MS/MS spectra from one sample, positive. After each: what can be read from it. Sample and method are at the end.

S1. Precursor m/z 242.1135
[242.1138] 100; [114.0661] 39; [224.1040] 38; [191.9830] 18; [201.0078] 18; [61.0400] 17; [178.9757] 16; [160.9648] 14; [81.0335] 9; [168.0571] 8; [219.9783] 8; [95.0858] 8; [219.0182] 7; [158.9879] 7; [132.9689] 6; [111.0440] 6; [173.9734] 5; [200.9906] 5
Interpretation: Precursor loses H2O to 224.1040. Low-mass fragments fit 114.0661 C4H8N3O+, 95.0858 C7H11+, 81.0335 C5H5O+. Elutes at 82 s.

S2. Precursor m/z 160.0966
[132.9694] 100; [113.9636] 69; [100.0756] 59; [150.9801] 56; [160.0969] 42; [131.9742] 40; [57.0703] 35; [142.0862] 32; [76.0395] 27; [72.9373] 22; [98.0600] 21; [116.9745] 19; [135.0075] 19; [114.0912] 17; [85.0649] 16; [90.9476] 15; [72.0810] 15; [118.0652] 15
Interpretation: Precursor loses H2O to 142.0862, CH2O2 to 114.0912, C2H4O2 to 100.0756, C2H5NO2 to 85.0649. Main product ions: 142.0862 C7H12NO2+, 100.0756 C5H10NO+, 57.0703 C4H9+. Likely formula C7H13NO3 ([M+H]+, ion C7H14NO3+). Some main peaks are unassigned, so the spectrum may be mixed. Elutes at 84 s.

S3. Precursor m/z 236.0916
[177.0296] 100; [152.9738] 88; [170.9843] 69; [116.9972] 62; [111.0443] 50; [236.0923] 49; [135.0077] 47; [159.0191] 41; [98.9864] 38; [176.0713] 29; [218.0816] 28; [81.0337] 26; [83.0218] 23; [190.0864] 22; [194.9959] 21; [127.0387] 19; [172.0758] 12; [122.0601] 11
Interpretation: Reads as calcium adduct ion (CaC6H18N3O4+). (p = 0.68). Elutes at 90 s.

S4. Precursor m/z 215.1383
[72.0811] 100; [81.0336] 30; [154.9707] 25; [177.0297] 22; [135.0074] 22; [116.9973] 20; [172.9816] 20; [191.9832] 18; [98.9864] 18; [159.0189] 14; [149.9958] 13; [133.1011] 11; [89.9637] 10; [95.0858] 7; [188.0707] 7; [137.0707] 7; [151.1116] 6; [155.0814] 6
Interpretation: The ion is C10H19N2O3+. A better scan would help confirm this. Some main peaks are unassigned, so the spectrum may be mixed. Elutes at 91 s.

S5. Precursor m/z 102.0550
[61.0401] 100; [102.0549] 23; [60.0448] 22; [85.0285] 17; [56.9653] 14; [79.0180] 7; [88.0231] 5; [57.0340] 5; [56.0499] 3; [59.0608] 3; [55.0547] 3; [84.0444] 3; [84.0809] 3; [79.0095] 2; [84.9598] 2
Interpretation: Precursor loses NH3 to 85.0285, C2H2O to 60.0448. Likely formula C4H7NO2 ([M+H]+, ion C4H8NO2+). Some main peaks are unassigned, so the spectrum may be mixed. Elutes at 91 s.

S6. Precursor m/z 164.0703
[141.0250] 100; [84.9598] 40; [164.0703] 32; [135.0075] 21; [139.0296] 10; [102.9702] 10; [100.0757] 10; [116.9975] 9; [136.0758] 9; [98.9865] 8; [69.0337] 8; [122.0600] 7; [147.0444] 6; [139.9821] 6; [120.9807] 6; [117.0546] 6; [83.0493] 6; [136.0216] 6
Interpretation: Ion formula probably C9H10NO2+. A better scan would help confirm this. Some main peaks are unassigned, so the spectrum may be mixed. Elutes at 92 s.

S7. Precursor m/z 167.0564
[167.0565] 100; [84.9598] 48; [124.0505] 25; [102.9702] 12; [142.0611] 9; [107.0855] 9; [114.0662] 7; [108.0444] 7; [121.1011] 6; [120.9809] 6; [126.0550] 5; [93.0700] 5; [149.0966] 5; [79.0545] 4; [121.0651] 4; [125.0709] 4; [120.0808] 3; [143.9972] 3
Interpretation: Precursor loses HNCO to 124.0505. Likely formula C6H6N4O2 ([M+H]+, ion C6H7N4O2+). Elutes at 93 s.

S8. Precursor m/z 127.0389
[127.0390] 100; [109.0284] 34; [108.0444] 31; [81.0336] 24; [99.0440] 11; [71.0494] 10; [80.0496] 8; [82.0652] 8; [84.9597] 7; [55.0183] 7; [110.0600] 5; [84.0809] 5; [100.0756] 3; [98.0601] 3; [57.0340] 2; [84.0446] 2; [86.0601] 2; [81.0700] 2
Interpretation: Precursor loses H2O to 109.0284, CO to 99.0440, CH2O2 to 81.0336. Low-mass fragments fit 109.0284 C6H5O2+, 99.0440 C5H7O2+, 81.0336 C5H5O+. Elutes at 94 s.

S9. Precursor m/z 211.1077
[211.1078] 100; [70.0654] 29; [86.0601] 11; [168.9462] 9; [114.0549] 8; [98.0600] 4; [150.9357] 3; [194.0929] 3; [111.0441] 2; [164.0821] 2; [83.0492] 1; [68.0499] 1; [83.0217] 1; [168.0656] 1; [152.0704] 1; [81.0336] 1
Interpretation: [M+H]+ of C10H14N2O3; a weak lead is Cyclic-Pro-hyp, O=C1C2CC(O)CN2C(=O)C2CCCN12 or something close to it. Class: Carboxylic acids and derivatives. (p = 0.61). Elutes at 94 s.
Ranked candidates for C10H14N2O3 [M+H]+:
Cyclic-Pro-hyp, O=C1C2CC(O)CN2C(=O)C2CCCN12 (0.61)
not listed (0.39)

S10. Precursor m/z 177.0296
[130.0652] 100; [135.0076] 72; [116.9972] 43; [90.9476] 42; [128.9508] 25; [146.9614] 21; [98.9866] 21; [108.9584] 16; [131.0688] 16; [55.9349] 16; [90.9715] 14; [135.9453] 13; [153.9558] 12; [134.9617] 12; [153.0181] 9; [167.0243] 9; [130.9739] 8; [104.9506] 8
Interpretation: Unknown. Elutes at 94 s.

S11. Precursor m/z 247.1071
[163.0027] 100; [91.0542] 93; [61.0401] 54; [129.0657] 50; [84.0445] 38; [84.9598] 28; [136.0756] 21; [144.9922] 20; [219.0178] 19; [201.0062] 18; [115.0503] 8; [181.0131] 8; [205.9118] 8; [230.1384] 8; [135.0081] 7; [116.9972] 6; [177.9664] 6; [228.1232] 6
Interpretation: The ion is C13H15N2O3+. (p = 1.00). Elutes at 96 s.

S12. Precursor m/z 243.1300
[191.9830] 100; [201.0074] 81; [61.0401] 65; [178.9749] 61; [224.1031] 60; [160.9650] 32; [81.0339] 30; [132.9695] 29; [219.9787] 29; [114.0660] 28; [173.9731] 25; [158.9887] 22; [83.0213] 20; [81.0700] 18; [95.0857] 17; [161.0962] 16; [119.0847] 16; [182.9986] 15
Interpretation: No annotation. Elutes at 96 s.

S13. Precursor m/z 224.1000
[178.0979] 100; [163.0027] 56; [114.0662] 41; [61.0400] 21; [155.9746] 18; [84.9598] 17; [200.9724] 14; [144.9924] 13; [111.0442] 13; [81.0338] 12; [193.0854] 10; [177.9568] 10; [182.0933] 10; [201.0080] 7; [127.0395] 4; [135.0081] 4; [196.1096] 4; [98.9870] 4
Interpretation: Low-mass fragments fit 114.0662 C4H8N3O+, 111.0442 C6H7O2+, 81.0338 C5H5O+. Elutes at 97 s.

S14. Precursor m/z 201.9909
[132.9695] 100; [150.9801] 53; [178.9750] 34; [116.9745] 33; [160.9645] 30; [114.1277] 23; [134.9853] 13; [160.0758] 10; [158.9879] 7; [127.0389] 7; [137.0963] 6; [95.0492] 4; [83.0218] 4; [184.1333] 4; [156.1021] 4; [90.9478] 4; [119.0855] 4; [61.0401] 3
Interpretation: Reads as inorganic or metal-containing ion. (p = 0.80). Elutes at 97 s.

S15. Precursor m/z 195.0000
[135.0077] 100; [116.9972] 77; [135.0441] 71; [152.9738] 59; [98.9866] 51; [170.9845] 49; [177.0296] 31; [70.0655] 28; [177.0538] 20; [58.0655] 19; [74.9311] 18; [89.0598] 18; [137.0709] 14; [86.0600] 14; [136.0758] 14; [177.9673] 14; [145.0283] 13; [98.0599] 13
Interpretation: Reads as calcium adduct ion (CaC4H11O4S+). (p = 0.53). Elutes at 97 s.

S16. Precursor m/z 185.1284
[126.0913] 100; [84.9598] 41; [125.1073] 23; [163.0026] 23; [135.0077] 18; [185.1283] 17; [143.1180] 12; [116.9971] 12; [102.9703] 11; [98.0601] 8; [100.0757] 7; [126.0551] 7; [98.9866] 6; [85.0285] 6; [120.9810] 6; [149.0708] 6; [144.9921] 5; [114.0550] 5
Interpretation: Precursor loses C2H2O to 143.1180, C2H4O2 to 125.1073. Likely formula C9H16N2O2 ([M+H]+, ion C9H17N2O2+). (p = 0.76). Elutes at 98 s.
Ranked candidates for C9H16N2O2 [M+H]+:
N-[3-(2-oxopyrrolidin-1-yl)propyl]acetamide, CC(=O)NCCCN1CCCC1=O (0.46)
not listed (0.54)

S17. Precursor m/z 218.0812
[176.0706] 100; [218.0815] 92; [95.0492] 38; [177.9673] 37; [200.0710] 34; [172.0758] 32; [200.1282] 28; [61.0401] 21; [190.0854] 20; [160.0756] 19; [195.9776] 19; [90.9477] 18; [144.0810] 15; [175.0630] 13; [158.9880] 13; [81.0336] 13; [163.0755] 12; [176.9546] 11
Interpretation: Precursor loses H2O to 200.0710, CO to 190.0854, C2H2O to 176.0706, CH2O2 to 172.0758. Ion formula probably C12H12NO3+. (p = 0.55). Elutes at 98 s.

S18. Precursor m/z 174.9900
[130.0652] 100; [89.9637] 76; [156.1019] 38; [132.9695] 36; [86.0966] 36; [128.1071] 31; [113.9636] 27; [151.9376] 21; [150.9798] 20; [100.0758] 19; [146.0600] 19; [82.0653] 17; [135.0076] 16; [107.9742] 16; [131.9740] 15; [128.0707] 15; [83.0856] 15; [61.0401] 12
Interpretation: Reads as inorganic or metal-containing ion. (p = 0.80). Elutes at 99 s.

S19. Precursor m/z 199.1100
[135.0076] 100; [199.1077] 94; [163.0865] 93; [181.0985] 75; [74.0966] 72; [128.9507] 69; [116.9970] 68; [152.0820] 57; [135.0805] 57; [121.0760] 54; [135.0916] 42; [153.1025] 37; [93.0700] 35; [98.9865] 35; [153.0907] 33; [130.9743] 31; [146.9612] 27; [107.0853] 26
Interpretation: Precursor loses H2O to 181.0985. Low-mass fragments fit 135.0805 C9H11O+, 93.0700 C7H9+, 74.0966 C4H12N+. Elutes at 99 s.

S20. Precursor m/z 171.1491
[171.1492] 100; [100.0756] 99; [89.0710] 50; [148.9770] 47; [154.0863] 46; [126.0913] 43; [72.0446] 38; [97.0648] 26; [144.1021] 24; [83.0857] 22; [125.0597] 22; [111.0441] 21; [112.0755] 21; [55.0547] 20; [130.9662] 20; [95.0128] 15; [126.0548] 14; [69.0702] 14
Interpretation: Precursor loses C2H7N to 126.0913, C3H9N to 112.0755. Likely formula C9H18N2O ([M+H]+, ion C9H19N2O+). A better scan would help confirm this. (p = 0.80). Elutes at 100 s.

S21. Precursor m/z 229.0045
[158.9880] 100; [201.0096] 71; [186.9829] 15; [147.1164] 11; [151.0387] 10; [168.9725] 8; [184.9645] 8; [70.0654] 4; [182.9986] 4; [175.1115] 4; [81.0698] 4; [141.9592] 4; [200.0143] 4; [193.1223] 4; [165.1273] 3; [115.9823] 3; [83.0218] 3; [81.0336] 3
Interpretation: Precursor loses CO to 201.0096. Elutes at 101 s.

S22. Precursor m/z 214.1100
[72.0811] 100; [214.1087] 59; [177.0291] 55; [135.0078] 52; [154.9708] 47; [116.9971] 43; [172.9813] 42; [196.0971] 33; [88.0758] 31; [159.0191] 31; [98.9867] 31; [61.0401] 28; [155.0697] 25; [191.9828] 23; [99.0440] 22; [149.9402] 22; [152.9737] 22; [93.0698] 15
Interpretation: Low-mass fragments fit 93.0698 C7H9+, 72.0811 C4H10N+. Elutes at 101 s.

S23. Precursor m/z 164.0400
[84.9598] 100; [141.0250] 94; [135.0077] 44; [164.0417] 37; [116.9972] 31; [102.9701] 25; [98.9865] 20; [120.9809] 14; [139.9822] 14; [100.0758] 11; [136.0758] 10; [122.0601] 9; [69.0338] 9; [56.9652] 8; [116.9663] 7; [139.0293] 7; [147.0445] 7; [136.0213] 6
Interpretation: No confident match or formula. Elutes at 103 s.

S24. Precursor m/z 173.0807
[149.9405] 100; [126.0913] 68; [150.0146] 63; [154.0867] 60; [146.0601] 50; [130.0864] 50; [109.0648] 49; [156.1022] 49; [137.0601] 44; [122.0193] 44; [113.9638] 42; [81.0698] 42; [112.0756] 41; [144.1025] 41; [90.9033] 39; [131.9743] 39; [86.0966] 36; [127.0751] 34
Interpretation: Precursor loses 2 H2O to 137.0601, CH2O2 to 127.0751, CH2O2 + H2O to 109.0648. Low-mass fragments fit 112.0756 C6H10NO+, 109.0648 C7H9O+, 81.0698 C6H9+. Elutes at 103 s.

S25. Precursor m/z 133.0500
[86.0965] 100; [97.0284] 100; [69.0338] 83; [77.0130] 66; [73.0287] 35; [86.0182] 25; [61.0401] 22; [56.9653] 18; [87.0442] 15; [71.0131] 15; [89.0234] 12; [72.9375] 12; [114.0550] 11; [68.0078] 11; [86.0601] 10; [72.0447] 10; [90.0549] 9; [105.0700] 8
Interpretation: Precursor loses 2 H2O to 97.0284, CH2O2 to 87.0442, C2H4O2 to 73.0287, CH2O2 + H2O to 69.0338. Low-mass fragments fit 87.0442 C4H7O2+, 73.0287 C3H5O2+, 69.0338 C4H5O+. Elutes at 103 s.

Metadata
Acquired on: Q Exactive
Method: C18 RP-UHPLC positive mode, Q Exactive
Run type: blank
Title: SEED Grants - - Urine
Keywords: GNPS, Urine, SEED Grants, Metabolomics
